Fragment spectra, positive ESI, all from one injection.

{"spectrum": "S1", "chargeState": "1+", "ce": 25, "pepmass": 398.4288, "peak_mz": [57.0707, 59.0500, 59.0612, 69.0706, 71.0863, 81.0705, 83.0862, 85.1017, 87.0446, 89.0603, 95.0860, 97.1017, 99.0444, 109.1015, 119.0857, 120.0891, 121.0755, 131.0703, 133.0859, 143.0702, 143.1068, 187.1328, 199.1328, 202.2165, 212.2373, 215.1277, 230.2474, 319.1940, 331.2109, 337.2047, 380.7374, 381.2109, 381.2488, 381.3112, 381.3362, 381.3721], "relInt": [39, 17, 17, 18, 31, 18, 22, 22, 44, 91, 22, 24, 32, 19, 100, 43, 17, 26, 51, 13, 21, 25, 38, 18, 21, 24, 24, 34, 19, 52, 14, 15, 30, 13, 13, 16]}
Low-mass fragments fit 109.1015 C8H13+, 99.0444 C5H7O2+, 97.1017 C7H13+, 95.0860 C7H11+, 89.0603 C4H9O2+, 87.0446 C4H7O2+, 85.1017 C6H13+, 83.0862 C6H11+, 81.0705 C6H9+, 71.0863 C5H11+, 69.0706 C5H9+, 59.0612 C2H7N2+, 59.0500 C3H7O+, 57.0707 C4H9+. No formula scored well. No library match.

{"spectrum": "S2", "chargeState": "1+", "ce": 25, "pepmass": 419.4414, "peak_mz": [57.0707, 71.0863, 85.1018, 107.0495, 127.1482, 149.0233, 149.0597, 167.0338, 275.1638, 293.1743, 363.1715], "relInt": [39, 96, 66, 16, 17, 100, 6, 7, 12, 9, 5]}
Low-mass fragments fit 107.0495 C7H7O+, 85.1018 C6H13+, 71.0863 C5H11+, 57.0707 C4H9+. No formula scored well. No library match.

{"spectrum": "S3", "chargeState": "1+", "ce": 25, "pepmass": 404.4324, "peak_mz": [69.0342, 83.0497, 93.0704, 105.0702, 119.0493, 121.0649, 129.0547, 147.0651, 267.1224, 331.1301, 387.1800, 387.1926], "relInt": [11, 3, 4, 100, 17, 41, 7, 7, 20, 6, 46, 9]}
Low-mass fragments fit 105.0702 C8H9+, 69.0342 C4H5O+. No formula scored well. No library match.

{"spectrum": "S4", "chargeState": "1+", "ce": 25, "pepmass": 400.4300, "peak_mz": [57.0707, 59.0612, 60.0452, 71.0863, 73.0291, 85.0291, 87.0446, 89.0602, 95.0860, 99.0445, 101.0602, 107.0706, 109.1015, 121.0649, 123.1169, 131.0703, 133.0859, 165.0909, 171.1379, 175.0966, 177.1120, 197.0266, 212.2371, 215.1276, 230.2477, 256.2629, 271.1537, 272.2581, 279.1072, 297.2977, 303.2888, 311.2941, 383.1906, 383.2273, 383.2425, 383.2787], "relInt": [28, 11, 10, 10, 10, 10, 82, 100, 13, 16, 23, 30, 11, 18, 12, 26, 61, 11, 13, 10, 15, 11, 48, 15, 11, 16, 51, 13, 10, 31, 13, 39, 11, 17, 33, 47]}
Low-mass fragments fit 109.1015 C8H13+, 107.0706 C4H11O3+, 101.0602 C5H9O2+, 99.0445 C5H7O2+, 95.0860 C7H11+, 89.0602 C4H9O2+, 87.0446 C4H7O2+, 85.0291 C4H5O2+, 73.0291 C3H5O2+, 71.0863 C5H11+, 60.0452 C2H6NO+, 59.0612 C2H7N2+, 57.0707 C4H9+. No formula scored well. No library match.

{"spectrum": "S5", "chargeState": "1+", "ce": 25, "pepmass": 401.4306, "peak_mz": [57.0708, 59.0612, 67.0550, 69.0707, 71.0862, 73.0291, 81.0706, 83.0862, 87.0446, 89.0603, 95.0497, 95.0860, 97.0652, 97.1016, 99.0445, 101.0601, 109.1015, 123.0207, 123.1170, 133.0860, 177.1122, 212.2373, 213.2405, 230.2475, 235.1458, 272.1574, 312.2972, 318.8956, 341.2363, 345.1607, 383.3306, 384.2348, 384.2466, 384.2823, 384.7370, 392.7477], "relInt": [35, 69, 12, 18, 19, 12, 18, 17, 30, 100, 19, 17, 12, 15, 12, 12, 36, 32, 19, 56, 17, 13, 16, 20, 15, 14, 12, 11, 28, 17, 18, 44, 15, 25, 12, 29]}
Low-mass fragments fit 109.1015 C8H13+, 101.0601 C5H9O2+, 99.0445 C5H7O2+, 97.1016 C7H13+, 97.0652 C6H9O+, 95.0860 C7H11+, 95.0497 C6H7O+, 89.0603 C4H9O2+, 87.0446 C4H7O2+, 83.0862 C6H11+, 81.0706 C6H9+, 73.0291 C3H5O2+, 71.0862 C5H11+, 69.0707 C5H9+, 67.0550 C5H7+, 59.0612 C2H7N2+. No formula scored well. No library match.

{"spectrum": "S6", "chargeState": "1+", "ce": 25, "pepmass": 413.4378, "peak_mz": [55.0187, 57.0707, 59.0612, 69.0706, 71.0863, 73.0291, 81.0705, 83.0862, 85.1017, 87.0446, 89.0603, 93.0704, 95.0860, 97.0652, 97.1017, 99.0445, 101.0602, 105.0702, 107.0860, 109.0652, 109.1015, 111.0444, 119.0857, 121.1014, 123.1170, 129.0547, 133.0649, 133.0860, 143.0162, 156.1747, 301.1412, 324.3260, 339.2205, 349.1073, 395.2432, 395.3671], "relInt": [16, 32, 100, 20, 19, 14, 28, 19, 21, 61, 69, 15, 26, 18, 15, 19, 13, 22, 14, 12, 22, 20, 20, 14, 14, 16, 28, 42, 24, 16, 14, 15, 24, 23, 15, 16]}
Low-mass fragments fit 111.0444 C6H7O2+, 109.1015 C8H13+, 109.0652 C7H9O+, 107.0860 C8H11+, 105.0702 C8H9+, 101.0602 C5H9O2+, 99.0445 C5H7O2+, 97.1017 C7H13+, 97.0652 C6H9O+, 95.0860 C7H11+, 93.0704 C7H9+, 89.0603 C4H9O2+, 87.0446 C4H7O2+, 85.1017 C6H13+, 83.0862 C6H11+, 81.0705 C6H9+, 73.0291 C3H5O2+, 71.0863 C5H11+, 69.0706 C5H9+, 59.0612 C2H7N2+, 57.0707 C4H9+. No formula scored well. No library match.

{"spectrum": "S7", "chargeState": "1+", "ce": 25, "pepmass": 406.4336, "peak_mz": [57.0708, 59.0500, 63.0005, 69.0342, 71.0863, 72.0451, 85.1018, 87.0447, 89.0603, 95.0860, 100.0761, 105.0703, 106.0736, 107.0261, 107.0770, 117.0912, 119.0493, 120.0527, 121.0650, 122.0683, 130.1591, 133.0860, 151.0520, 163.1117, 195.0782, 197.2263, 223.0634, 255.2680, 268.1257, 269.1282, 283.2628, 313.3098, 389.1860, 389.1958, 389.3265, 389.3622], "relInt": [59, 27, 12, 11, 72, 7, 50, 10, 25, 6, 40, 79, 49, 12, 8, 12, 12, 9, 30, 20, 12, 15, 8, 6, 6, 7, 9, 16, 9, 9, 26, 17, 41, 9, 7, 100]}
Low-mass fragments fit 105.0703 C8H9+, 100.0761 C5H10NO+, 95.0860 C7H11+, 89.0603 C4H9O2+, 87.0447 C4H7O2+, 85.1018 C6H13+, 72.0451 C3H6NO+, 71.0863 C5H11+, 69.0342 C4H5O+, 59.0500 C3H7O+. No formula scored well. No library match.

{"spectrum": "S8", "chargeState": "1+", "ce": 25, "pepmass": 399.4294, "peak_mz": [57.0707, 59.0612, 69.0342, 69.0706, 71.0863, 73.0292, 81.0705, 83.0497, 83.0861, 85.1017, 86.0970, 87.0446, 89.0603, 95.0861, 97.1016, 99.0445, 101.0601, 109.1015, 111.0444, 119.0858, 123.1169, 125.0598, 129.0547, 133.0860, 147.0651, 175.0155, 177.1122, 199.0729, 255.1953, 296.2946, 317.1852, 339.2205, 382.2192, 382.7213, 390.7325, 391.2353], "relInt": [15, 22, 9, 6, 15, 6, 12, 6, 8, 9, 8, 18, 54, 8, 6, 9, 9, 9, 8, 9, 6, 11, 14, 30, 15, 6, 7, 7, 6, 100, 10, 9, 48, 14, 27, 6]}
Low-mass fragments fit 111.0444 C6H7O2+, 109.1015 C8H13+, 101.0601 C5H9O2+, 99.0445 C5H7O2+, 97.1016 C7H13+, 95.0861 C7H11+, 89.0603 C4H9O2+, 87.0446 C4H7O2+, 86.0970 C5H12N+, 85.1017 C6H13+, 83.0861 C6H11+, 83.0497 C5H7O+, 81.0705 C6H9+, 73.0292 C3H5O2+, 71.0863 C5H11+, 69.0706 C5H9+, 69.0342 C4H5O+, 59.0612 C2H7N2+, 57.0707 C4H9+. No formula scored well. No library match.

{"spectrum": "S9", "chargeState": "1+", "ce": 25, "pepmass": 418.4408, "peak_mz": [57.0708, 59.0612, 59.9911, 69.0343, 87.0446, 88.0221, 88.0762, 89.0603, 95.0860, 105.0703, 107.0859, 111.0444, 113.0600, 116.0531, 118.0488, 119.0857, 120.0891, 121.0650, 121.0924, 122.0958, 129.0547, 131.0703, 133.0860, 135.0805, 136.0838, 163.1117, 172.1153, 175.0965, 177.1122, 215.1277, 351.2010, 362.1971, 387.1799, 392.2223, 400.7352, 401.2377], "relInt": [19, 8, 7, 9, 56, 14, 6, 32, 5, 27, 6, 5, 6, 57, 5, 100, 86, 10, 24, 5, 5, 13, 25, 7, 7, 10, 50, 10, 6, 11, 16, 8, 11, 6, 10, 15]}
Low-mass fragments fit 111.0444 C6H7O2+, 107.0859 C8H11+, 105.0703 C8H9+, 95.0860 C7H11+, 89.0603 C4H9O2+, 88.0762 C4H10NO+, 87.0446 C4H7O2+, 69.0343 C4H5O+, 59.0612 C2H7N2+. No formula scored well. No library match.

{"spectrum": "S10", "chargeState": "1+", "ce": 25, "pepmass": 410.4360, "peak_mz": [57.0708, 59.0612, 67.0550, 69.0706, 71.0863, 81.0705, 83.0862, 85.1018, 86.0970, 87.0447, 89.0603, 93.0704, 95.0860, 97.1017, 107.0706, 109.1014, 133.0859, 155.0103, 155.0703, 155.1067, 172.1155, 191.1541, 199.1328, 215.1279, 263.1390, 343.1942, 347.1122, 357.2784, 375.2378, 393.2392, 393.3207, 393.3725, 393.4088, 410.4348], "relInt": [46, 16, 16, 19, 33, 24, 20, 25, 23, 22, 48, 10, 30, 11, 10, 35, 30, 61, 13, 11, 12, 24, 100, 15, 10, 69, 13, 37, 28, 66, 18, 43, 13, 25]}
Low-mass fragments fit 107.0706 C4H11O3+, 97.1017 C7H13+, 95.0860 C7H11+, 93.0704 C7H9+, 89.0603 C4H9O2+, 87.0447 C4H7O2+, 86.0970 C5H12N+, 85.1018 C6H13+, 83.0862 C6H11+, 81.0705 C6H9+, 71.0863 C5H11+, 69.0706 C5H9+, 67.0550 C5H7+, 59.0612 C2H7N2+. No formula scored well. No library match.

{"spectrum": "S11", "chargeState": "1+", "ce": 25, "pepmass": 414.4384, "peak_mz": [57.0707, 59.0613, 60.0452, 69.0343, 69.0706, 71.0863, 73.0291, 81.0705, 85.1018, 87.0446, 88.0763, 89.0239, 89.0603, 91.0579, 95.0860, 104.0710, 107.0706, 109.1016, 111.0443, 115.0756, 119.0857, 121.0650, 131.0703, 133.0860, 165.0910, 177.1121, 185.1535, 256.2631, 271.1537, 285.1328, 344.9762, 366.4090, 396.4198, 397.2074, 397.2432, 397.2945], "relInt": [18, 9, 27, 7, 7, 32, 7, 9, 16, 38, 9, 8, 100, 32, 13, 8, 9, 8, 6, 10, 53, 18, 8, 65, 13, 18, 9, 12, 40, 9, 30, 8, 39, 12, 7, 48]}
Low-mass fragments fit 109.1016 C8H13+, 107.0706 C4H11O3+, 104.0710 C4H10NO2+, 95.0860 C7H11+, 89.0603 C4H9O2+, 89.0239 C3H5O3+, 88.0763 C4H10NO+, 87.0446 C4H7O2+, 85.1018 C6H13+, 81.0705 C6H9+, 73.0291 C3H5O2+, 71.0863 C5H11+, 69.0706 C5H9+, 69.0343 C4H5O+, 60.0452 C2H6NO+, 59.0613 C2H7N2+, 57.0707 C4H9+. No formula scored well. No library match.

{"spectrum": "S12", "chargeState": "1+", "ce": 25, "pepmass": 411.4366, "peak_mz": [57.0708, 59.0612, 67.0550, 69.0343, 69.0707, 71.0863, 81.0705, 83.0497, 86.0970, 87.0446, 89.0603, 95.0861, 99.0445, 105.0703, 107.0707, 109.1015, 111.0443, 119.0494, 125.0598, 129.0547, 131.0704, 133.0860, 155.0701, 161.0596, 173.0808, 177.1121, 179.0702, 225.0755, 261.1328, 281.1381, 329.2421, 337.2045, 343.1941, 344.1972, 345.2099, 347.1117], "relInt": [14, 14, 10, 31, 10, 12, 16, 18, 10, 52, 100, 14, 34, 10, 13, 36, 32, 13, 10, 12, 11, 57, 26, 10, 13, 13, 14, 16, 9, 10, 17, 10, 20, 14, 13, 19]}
Low-mass fragments fit 111.0443 C6H7O2+, 109.1015 C8H13+, 107.0707 C4H11O3+, 105.0703 C8H9+, 99.0445 C5H7O2+, 95.0861 C7H11+, 89.0603 C4H9O2+, 87.0446 C4H7O2+, 86.0970 C5H12N+, 83.0497 C5H7O+, 81.0705 C6H9+, 71.0863 C5H11+, 69.0707 C5H9+, 69.0343 C4H5O+, 67.0550 C5H7+, 59.0612 C2H7N2+, 57.0708 C4H9+. No formula scored well. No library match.

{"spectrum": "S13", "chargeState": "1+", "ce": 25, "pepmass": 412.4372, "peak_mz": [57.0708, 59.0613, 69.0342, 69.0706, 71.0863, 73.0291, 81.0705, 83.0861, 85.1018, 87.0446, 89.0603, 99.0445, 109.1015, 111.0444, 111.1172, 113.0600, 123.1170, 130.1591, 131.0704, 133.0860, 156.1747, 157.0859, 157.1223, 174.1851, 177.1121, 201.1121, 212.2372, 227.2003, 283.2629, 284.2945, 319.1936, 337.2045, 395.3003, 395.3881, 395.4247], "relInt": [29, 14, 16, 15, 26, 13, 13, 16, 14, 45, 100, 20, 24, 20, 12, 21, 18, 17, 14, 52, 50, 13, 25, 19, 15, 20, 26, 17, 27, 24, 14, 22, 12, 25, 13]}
Low-mass fragments fit 111.1172 C8H15+, 111.0444 C6H7O2+, 109.1015 C8H13+, 99.0445 C5H7O2+, 89.0603 C4H9O2+, 87.0446 C4H7O2+, 85.1018 C6H13+, 83.0861 C6H11+, 81.0705 C6H9+, 73.0291 C3H5O2+, 71.0863 C5H11+, 69.0706 C5H9+, 69.0342 C4H5O+, 59.0613 C2H7N2+. No formula scored well. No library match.

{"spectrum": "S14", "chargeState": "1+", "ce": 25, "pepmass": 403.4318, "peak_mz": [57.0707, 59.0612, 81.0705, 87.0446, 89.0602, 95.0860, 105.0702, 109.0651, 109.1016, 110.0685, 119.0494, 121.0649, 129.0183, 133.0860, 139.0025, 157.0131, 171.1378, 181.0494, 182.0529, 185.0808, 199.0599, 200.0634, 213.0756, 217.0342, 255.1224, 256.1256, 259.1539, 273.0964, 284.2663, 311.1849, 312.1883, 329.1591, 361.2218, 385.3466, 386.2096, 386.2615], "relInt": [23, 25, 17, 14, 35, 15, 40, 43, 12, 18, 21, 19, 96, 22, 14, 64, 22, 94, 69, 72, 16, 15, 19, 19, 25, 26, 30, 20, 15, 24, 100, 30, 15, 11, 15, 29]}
Low-mass fragments fit 109.1016 C8H13+, 109.0651 C7H9O+, 105.0702 C8H9+, 95.0860 C7H11+, 89.0602 C4H9O2+, 87.0446 C4H7O2+, 81.0705 C6H9+, 59.0612 C2H7N2+, 57.0707 C4H9+. No formula scored well. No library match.

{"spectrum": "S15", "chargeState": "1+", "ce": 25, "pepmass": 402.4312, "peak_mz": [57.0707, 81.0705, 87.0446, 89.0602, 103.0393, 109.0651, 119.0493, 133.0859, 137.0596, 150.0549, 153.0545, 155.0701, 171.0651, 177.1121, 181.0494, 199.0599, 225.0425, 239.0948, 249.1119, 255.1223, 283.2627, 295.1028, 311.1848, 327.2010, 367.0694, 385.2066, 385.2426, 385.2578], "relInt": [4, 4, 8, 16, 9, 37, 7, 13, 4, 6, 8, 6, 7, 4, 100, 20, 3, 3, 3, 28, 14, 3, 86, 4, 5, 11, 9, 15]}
Low-mass fragments fit 109.0651 C7H9O+, 103.0393 C4H7O3+, 89.0602 C4H9O2+, 87.0446 C4H7O2+. No formula scored well. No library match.

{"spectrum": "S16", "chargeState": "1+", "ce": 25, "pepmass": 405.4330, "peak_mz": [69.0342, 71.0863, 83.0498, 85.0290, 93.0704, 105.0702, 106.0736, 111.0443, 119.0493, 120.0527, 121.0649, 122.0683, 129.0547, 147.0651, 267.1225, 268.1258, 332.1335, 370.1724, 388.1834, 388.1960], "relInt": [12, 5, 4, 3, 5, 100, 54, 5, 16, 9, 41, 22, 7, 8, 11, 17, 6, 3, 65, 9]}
Low-mass fragments fit 105.0702 C8H9+, 71.0863 C5H11+, 69.0342 C4H5O+. No formula scored well. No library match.

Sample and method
Species: Mus musculus
MS platform: Thermo Q Exactive Plus Orbitrap
Study design: Mice were orally gavaged weekly for 12 weeks with 50 nm nanoplastic or 500 nm microplastic polystyrene particles, or PBS as control. Liver lipidomics was used to assess changes in hepatic lipid metabolism after particle ingestion.
Sample metadata: time: 12 weeks; treatment: vehicle (PBS); material: liver; sample source: Liver; chromatography: None (Direct infusion)
Data set: Investigation of Hepatic Lipid Alterations Following and Nanoplastic-Ingestion
Repository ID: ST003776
